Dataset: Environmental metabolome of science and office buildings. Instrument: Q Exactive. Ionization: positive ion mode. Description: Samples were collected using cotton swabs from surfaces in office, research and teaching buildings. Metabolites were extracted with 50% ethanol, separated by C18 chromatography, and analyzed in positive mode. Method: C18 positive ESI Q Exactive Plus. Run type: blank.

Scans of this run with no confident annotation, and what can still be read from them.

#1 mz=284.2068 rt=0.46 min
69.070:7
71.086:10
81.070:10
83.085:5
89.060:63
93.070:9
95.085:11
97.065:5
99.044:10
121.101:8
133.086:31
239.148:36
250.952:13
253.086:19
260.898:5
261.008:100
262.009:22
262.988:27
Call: The ion is C12H30NO6+. This scan alone may not settle the call.

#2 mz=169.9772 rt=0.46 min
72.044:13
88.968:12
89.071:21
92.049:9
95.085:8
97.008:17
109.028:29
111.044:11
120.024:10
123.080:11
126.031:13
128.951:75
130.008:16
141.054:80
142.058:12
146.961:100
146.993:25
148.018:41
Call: Likely iron adduct ion: FeC4H6N2O2+. This scan alone may not settle the call. Confidence 0.93.

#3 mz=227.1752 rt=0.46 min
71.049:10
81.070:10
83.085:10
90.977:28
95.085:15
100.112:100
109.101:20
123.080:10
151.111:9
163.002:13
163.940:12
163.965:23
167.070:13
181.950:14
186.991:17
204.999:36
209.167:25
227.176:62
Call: Best ion formula, uncertain: C12H23N2O2+.

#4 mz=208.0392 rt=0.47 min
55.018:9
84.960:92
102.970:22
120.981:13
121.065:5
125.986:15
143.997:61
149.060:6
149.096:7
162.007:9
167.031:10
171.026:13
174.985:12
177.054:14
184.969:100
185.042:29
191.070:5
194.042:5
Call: Likely calcium adduct ion: CaC7H10N3O2+. This scan alone may not settle the call. Confidence 0.79.

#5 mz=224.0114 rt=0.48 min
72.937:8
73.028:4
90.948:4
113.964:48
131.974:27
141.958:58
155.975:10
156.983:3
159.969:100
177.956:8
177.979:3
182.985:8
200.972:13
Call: Likely inorganic or metal-containing ion. Confidence 0.80.

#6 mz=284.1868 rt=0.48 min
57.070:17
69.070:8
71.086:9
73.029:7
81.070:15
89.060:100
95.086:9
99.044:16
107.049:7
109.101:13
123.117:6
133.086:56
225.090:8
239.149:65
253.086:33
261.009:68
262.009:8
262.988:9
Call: Small ions: 133.086 C6H13O3+, 123.117 C9H15+, 109.101 C8H13+, 107.049 C7H7O+, 99.044 C5H7O2+, 95.086 C7H11+, 89.060 C4H9O2+, 81.070 C6H9+, 73.029 C3H5O2+, 71.086 C5H11+, 69.070 C5H9+, 57.070 C4H9+. Possible markers: 133.086 (polyethylene glycol unit), 89.060 (polyethylene glycol unit).

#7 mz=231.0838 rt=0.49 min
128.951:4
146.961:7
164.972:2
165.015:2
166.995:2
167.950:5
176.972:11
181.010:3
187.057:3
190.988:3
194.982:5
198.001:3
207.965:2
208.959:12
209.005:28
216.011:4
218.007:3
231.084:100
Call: Best ion formula, uncertain: C8H16NaO6+. This scan alone may not settle the call.

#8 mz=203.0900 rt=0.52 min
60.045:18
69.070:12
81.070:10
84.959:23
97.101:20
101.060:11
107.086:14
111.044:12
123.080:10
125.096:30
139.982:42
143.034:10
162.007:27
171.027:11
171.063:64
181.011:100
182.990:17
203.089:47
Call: Losses from the precursor: CH4O to 171.063. Small ions: 143.034 C6H7O4+, 125.096 C8H13O+, 123.080 C8H11O+, 111.044 C6H7O2+, 101.060 C5H9O2+, 97.101 C7H13+, 81.070 C6H9+, 69.070 C5H9+, 60.045 C2H6NO+.

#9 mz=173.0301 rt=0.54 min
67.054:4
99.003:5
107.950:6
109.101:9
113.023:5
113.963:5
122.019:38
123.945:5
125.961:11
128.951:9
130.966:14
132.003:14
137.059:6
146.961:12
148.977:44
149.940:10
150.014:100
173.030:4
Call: Likely inorganic or metal-containing ion. This scan alone may not settle the call. Confidence 0.78.

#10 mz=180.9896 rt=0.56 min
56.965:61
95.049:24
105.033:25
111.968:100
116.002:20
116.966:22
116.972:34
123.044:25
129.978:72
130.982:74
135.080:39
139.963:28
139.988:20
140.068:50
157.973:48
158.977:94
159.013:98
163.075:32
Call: No annotation.

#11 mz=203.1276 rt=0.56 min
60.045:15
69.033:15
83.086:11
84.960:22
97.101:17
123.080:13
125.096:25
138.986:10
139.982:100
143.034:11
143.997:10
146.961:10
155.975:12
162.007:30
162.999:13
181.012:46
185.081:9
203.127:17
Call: C10H19O4+; most likely C10H18O4 as [M+H]+. No structure assigned. Much of the strong signal is not assigned to this ion.

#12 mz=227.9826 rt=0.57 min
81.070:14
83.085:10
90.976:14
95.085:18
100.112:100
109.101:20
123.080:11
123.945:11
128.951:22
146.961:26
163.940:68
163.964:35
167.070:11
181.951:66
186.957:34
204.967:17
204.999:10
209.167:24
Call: Likely iron adduct ion: FeC6H8N2O4+. Confidence 0.87.

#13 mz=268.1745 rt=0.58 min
73.028:40 <C3H5O2+>
74.096:28
81.070:24 <C6H9+>
89.060:40 <C4H9O2+>
93.070:21 <C7H9+>
95.085:20 <C7H11+>
99.044:27 <C5H7O2+>
109.101:17 <C8H13+>
121.101:21 <C9H13+>
123.080:17 <C8H11O+>
125.060:21 <C7H9O2+>
133.086:17 <C6H13O3+>
209.117:27
216.891:56
228.231:18
234.901:34
244.885:100
249.149:19
Call: Best ion formula, uncertain: C11H26NO6+. This scan alone may not settle the call. Confidence 0.67.

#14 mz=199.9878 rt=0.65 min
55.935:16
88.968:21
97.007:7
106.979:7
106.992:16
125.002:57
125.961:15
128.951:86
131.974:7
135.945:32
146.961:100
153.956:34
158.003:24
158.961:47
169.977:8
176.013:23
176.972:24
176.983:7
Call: Likely iron adduct ion: FeC5H8N2O3+. Confidence 0.95.

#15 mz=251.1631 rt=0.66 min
59.049:100 <C3H7O+>
93.070:14 <C7H9+>
95.085:14 <C7H11+>
99.044:14 <C5H7O2+>
101.060:14 <C5H9O2+>
105.070:14 <C8H9+>
109.065:31 <C7H9O+>
123.080:28 <C8H11O+>
130.008:27
133.101:27 <C10H13+>
148.018:32
148.977:15
149.096:26 <C10H13O+>
186.965:15
228.912:13
233.116:34
233.154:32 <C15H21O2+ loss of H2O>
251.164:62 <C15H23O3+ (precursor)>
Call: C15H23O3+; most likely C15H22O3 as [M+H]+. No structure assigned. This scan alone may not settle the call. Confidence 0.81.
